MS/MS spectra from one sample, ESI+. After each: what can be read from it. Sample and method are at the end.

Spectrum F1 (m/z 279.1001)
81.0698; 0.07 [C6H9+] / 95.0488; 0.07 [C6H7O+] / 95.0853; 0.12 / 97.0642; 0.06 [C6H9O+] / 149.0227; 0.07 [C8H5O3+] / 167.0845; 0.42 [C13H11+] / 195.0797; 0.45 [C14H11O+] / 223.0744; 1.00 [C15H11O2+] / 233.0592; 0.14 [C16H9O2+] / 251.0688; 0.56 [C16H11O3+]
Best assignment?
Likely formula C18H14O3 ([M+H]+, ion C18H15O3+). Retention 614 s.
Candidates, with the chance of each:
- 2-ethoxy-3-phenylnaphthalene-1,4-dione, CCOC1=C(c2ccccc2)C(=O)c2ccccc2C1=O as [M+H]+: 49%
- 2-ethoxy-6-phenylnaphthalene-1,4-dione, CCOC1=CC(=O)c2cc(-c3ccccc3)ccc2C1=O as [M+H]+: 7%
- ethyl 2-[3-(2-hydroxyphenyl)prop-2-enoyl]benzoate, CCOC(=O)c1ccccc1C(=O)C=Cc1ccccc1O as [M+H-H2O]+: 4%
- CCOC1=C(c2ccccc2)C(=O)C(=O)c2ccccc21 as [M+H]+ (in silico): 3%
- not listed: 37%

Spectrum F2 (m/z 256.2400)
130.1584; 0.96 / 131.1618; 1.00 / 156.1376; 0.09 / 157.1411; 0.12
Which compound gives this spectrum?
Formula: undetermined. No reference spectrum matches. Retention 616 s.

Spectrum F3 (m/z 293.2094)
121.0642; 0.48 [C8H9O+] / 177.1267; 0.06 [C12H17O+] / 181.0851; 0.04 [C10H13O3+] / 219.1737; 0.04 [C15H23O+] / 261.0901; 0.11 / 263.1626; 0.07 [C16H23O3+] / 279.1000; 0.10 / 293.2098; 1.00 [C18H29O3+ (precursor)]
What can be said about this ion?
Best ion formula, uncertain: C18H29O3+. Retention 617 s.

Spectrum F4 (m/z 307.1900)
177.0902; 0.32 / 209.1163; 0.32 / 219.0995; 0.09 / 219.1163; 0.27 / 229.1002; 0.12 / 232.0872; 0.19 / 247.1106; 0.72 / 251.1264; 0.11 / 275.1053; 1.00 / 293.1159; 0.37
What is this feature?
Best ion formula, uncertain: C18H27O4+. This scan alone may not settle the call. Much of the strong signal is not assigned to this ion. Retention 619 s.

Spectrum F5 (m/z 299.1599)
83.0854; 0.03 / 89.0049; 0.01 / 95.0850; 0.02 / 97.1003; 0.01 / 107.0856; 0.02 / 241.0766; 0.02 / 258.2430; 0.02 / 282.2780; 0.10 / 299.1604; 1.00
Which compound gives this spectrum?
Ion formula C17H24NaO3+; adduct and structure open. Another ion of the same compound would help confirm this. Retention 622 s.

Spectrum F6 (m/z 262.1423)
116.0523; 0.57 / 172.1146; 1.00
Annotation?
Ion formula C15H20NO3+; adduct and structure open. Another ion of the same compound would help confirm this. Much of the strong signal is not assigned to this ion. Retention 622 s.

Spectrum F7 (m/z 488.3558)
89.0594; 1.00 / 121.0643; 0.77 [C8H9O+] / 133.0853; 0.78 / 147.0800; 0.23 [C10H11O+] / 165.0897; 0.39 [C10H13O2+] / 177.1114; 0.23 / 233.1892; 0.37 [C16H25O+ from *CCOc1ccc(C(C)(C)CC(C)(C)C)cc1] / 277.2140; 0.46 / 359.2045; 0.92 [C18H31O7+ from *c1ccc(OCCOCCOCCOCCOCCOCCO)cc1] / 471.3297; 0.55 [C26H47O7+]
What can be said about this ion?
[M+NH4]+ of C26H46O7, probably CC(C)(C)CC(C)(C)c1ccc(OCCOCCOCCOCCOCCOCCO)cc1. Likely class: Benzene and substituted derivatives. Retention 624 s.
Candidates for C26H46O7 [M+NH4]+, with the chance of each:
- CC(C)(C)CC(C)(C)c1ccc(OCCOCCOCCOCCOCCOCCO)cc1: 77%
- not listed: 23%

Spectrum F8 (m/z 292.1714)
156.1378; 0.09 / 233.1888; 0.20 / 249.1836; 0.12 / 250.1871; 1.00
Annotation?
Best ion formula, uncertain: C17H26NOS+. Another ion of the same compound would help confirm this. Much of the strong signal is not assigned to this ion. Retention 627 s.

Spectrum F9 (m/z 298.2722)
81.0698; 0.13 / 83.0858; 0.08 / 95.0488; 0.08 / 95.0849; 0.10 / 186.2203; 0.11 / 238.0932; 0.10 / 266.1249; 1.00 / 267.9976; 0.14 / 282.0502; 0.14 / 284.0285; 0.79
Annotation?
Ion formula C18H36NO2+; adduct and structure open. This scan alone may not settle the call. Retention 629 s.

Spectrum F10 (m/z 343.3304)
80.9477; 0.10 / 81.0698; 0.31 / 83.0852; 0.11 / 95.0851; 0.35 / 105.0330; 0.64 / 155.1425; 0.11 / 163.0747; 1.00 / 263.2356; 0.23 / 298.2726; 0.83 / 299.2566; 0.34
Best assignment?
Best ion formula, uncertain: C20H43N2O2+. This spectrum alone may not be enough to confirm it. Retention 631 s.

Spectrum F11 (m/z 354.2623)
76.0758; 0.54 [C3H10NO+] / 85.1138; 0.07 / 95.0854; 0.08 [C7H11+] / 103.0750; 1.00 [C5H11O2+] / 193.1214; 0.43 [C12H17O2+] / 221.1163; 0.68 / 249.1112; 0.25 / 253.1425; 0.83 [C14H21O4+] / 305.1728; 0.10 / 313.1180; 0.07
What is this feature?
Best ion formula, uncertain: C20H36NO4+. Retention 633 s.

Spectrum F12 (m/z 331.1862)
81.0697; 0.16 [C6H9+] / 105.9172; 0.12 / 109.1006; 0.12 [C8H13+] / 111.1163; 0.17 [C8H15+] / 119.9279; 0.12 / 131.0692; 0.15 [C6H11O3+] / 181.1557; 0.12 [C10H22NaO+] / 275.1234; 1.00 [C14H20NaO4+] / 284.8833; 0.15 / 331.1845; 0.92 [C18H28NaO4+ (precursor)]
Which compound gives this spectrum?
Best ion formula, uncertain: C18H28NaO4+. Retention 633 s.

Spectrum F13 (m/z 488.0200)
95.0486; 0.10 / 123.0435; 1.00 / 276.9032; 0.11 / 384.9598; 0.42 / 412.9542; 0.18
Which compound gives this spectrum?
By mass alone: 123.0435 C7H7O2+, 95.0486 C6H7O+. Formula: undetermined. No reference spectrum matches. Retention 636 s.

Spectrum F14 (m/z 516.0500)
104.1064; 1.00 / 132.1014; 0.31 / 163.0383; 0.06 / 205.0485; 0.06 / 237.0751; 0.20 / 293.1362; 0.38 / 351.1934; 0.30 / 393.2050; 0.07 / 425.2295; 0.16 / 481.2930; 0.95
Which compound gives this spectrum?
By mass alone: 132.1014 C6H14NO2+, 104.1064 C5H14NO+. Formula: undetermined. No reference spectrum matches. Retention 636 s.

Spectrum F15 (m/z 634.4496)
85.1009; 0.20 [C6H13+] / 87.0439; 0.10 [C4H7O2+] / 89.0594; 1.00 [C4H9O2+] / 121.0643; 0.21 [C8H9O+] / 133.0854; 0.94 [C6H13O3+] / 165.0905; 0.10 [C10H13O2+] / 177.1112; 0.11 [C8H17O4+] / 247.2050; 0.36 [C17H27O+] / 291.2297; 0.38 [C19H31O2+] / 617.4206; 0.09
What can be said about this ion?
[M+NH4]+ of C33H60O10; best candidate, uncertain: Nonoxynol-9, CCCCCCCCCc1ccc(OCCOCCOCCOCCOCCOCCOCCOCCOCCO)cc1. Retention 638 s.
Candidates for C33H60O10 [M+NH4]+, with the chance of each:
- Nonoxynol-9, CCCCCCCCCc1ccc(OCCOCCOCCOCCOCCOCCOCCOCCOCCO)cc1: 52%
- CCCCCCC(C)(C)c1ccc(OCCOCCOCCOCCOCCOCCOCCOCCOCCO)cc1: 8%
- CCC(C)CC(C)(CC)c1ccc(OCCOCCOCCOCCOCCOCCOCCOCCOCCO)cc1: 6%
- CCC(C)CCC(CC)c1ccc(OCCOCCOCCOCCOCCOCCOCCOCCOCCO)cc1: 6%
- not listed: 28%

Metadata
Source given for the study: environmental samples
MS platform: Q Exactive
Run details: material: soil dissolved organic matter; setting: Amazon rain-forest soil; extract: solid phase extraction (PPL), methanol; method: C18 reverse phase, positive mode, Q Exactive
Title: Soil DOM
Tags: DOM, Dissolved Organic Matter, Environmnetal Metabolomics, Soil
